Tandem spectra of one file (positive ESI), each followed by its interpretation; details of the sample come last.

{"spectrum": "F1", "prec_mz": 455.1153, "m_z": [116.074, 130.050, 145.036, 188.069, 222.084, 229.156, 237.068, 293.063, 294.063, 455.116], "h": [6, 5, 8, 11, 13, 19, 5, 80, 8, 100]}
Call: Losses from the precursor: C6H10O5 to 293.063. Likely formula C18H24O12 ([M+Na]+, ion C18H24NaO12+). This scan alone may not settle the call. Confidence 0.89. It comes off at 1.0 min.
Candidates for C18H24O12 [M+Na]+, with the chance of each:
  Griselinoside, COC(=O)C1=COC(OC2OC(CO)C(O)C(O)C2O)C2C(C(=O)OC)CC(=O)C12 0.23
  Asperulosidic acid, CC(=O)OCC1=CC(O)C2C(C(=O)O)=COC(OC3OC(CO)C(O)C(O)C3O)C12 0.08
  not listed 0.69

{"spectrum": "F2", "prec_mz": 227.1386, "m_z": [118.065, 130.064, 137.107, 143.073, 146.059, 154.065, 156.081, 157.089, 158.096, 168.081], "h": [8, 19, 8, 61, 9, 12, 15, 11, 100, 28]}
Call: The ion is C11H19N2O3+. This scan alone may not settle the call. It comes off at 1.9 min.

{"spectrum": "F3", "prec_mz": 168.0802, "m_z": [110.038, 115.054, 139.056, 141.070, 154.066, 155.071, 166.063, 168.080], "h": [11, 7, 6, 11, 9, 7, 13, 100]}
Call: Losses from the precursor: HCN to 141.070. Likely formula C12H9N ([M+H]+, ion C12H10N+). Confidence 0.94. It comes off at 1.9 min.
Candidates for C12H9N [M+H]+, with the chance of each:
  Carbazole, c1ccc2c(c1)[nH]c1ccccc12 0.29
  4H-benzo[de]quinoline, C1=Cc2cccc3nccc(c23)C1 0.10
  5H-Indeno[1,2-b]pyridine, c1ccc2c(c1)Cc1cccnc1-2 0.04
  not listed 0.57

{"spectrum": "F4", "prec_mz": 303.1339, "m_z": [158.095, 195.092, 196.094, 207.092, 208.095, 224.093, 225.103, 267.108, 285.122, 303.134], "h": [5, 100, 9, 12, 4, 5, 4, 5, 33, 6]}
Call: Losses from the precursor: H2O to 285.122. Main product ions: 285.122 C16H17N2O3+, 207.092 C14H11N2+, 195.092 C13H11N2+. Tentatively Aspergillspin B, OCC(O)C(O)CC(O)c1nccc2c1[nH]c1ccccc12 (C16H18N2O4, [M+H]+). Likely class: Harmala alkaloids. Confidence 0.62. It comes off at 2.8 min.
Candidates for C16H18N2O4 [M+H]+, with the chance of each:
  Aspergillspin B, OCC(O)C(O)CC(O)c1nccc2c1[nH]c1ccccc12 0.62
  not listed 0.38

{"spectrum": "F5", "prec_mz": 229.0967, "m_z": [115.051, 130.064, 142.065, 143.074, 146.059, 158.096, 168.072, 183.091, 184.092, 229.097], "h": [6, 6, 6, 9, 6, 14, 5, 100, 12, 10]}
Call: Losses from the precursor: CH2O2 to 183.091. Main product ions: 183.091 C12H11N2+, 158.096 C11H12N+. [M+H]+ of C13H12N2O2, probably CC1=NC(C(=O)O)Cc2c1[nH]c1ccccc21. Confidence 0.71. It comes off at 2.8 min.
Candidates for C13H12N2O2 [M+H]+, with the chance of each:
  CC1=NC(C(=O)O)Cc2c1[nH]c1ccccc21 0.71
  not listed 0.29

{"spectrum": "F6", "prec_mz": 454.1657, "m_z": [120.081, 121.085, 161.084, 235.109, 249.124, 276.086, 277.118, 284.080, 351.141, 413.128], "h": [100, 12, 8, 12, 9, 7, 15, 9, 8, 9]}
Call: Fragment formulas: 351.141 C18H23O7+, 284.080 C9H18NO7S+, 120.081 C8H10N+. Likely formula C20H27N3O7S ([M+H]+, ion C20H28N3O7S+). Likely class: Carboxylic acids and derivatives. Confidence 0.81. It comes off at 3.0 min.
Candidates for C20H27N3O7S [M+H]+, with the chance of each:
  C=CC[S+]([O-])CC(NC(=O)C(Cc1ccccc1)NC(=O)CCC(N)C(=O)O)C(=O)O (in silico) 0.16
  not listed 0.84

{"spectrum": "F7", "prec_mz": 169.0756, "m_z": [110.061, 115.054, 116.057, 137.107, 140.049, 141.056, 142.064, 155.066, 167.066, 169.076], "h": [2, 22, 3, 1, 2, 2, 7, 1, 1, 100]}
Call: Losses from the precursor: HCN to 142.064. Assigned ions: 142.064 C10H8N+, 115.054 C9H7+. Tentatively Norharman, c1ccc2c(c1)[nH]c1cnccc12 (C11H8N2, [M+H]+). Likely class: Indoles and derivatives. Confidence 0.57. It comes off at 3.0 min.
Candidates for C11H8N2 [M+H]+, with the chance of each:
  Norharman, c1ccc2c(c1)[nH]c1cnccc12 0.57
  5-Carboline, c1ccc2c(c1)[nH]c1ccncc12 0.05
  not listed 0.38

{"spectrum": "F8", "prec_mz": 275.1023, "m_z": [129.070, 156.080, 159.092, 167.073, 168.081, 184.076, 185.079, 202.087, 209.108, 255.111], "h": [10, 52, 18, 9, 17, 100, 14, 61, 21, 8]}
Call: Candidate ion formulas, none certain: C14H15N2O4+ (score 0.71, explains 81%). If right, neutral C14H14N2O4, [M+H]+. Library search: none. It comes off at 3.1 min.

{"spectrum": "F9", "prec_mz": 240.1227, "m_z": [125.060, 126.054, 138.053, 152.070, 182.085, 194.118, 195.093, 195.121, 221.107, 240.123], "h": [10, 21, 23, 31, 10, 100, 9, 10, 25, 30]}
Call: Losses from the precursor: CH2O2 to 194.118. Assigned ions: 194.118 C11H16NO2+, 152.070 C8H10NO2+, 138.053 C7H8NO2+. Tentative composition C12H18NO4+. Confidence 0.77. It comes off at 3.1 min.

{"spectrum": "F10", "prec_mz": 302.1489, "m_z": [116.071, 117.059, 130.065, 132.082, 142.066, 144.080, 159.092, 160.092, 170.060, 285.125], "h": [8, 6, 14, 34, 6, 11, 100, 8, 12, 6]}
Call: Fragments: 159.092 C10H11N2+, 132.082 C9H10N+. [M+H]+ of C16H19N3O3; probably trp-pro, NC(Cc1c[nH]c2ccccc12)C(=O)N1CCCC1C(=O)O or a near isomer. Likely class: Carboxylic acids and derivatives. Confidence 0.82. It comes off at 3.3 min.
Candidates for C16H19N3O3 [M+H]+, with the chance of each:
  trp-pro, NC(Cc1c[nH]c2ccccc12)C(=O)N1CCCC1C(=O)O 0.82
  not listed 0.18

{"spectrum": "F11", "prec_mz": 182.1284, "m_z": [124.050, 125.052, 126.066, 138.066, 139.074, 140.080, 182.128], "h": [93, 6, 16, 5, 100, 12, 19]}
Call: Losses from the precursor: C4H8 to 126.066. Likely formula C9H15N3O ([M+H]+, ion C9H16N3O+). This scan alone may not settle the call. Confidence 0.91. It comes off at 3.3 min.

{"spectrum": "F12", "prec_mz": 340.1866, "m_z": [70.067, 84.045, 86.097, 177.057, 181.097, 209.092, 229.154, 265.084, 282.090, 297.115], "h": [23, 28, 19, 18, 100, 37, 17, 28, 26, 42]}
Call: Likely formula C16H25N3O5 ([M+H]+, ion C16H26N3O5+). This scan alone may not settle the call. Confidence 0.86. It comes off at 3.3 min.

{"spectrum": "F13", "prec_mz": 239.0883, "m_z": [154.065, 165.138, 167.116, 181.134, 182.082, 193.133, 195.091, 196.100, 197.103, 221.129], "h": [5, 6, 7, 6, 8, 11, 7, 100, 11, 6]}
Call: Tentative composition C10H16NaO5+. Another ion of the same compound would help confirm this. Much of the strong signal is not assigned to this ion. It comes off at 3.5 min.

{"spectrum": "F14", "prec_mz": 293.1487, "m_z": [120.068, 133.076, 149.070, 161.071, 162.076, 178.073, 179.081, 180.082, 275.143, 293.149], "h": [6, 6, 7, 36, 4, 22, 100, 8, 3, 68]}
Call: Fragments: 179.081 C9H11N2O2+, 161.071 C9H9N2O+, 149.070 C8H9N2O+, 133.076 C8H9N2+. Tentative composition C15H21N2O4+. Confidence 0.70. It comes off at 3.6 min.

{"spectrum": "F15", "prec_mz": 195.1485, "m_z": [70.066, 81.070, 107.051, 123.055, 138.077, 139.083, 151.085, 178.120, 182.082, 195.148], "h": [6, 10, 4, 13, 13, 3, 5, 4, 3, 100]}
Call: Fragments: 123.055 C6H7N2O+, 81.070 C6H9+, 70.066 C4H8N+. Tentative composition C11H19N2O+. Confidence 0.78. It comes off at 3.7 min.

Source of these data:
Source given for the study: food metagenome
Instrument: maXis
Material: Beef_shortribs_cooked_NS_as_to_fat_eaten
Setting: solid material, frozen
Extract: ethanol-water (19:1)
Method: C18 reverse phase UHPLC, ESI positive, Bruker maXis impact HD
Data set: GFOP - Food - Beverage - Data set 1
Accession: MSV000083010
